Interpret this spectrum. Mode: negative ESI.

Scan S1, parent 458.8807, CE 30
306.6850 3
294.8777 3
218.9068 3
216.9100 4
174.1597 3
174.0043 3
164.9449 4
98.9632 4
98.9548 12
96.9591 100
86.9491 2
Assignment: Reads as inorganic or metal-containing ion. Confidence 0.65. RT 0.8 min.

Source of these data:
Organism or sample type: Homo sapiens
Acquired on: Thermo Q Exactive Orbitrap
Sample metadata: time: 24 h; method: negative mode, reversed phase; strain: T24 bladder cancer cell line; material: cultured cells; chromatography: Reversed phase; Acquity UPLC HSS T3 (150 x 2.1mm,1.8um); sample source: T24 cells
Study: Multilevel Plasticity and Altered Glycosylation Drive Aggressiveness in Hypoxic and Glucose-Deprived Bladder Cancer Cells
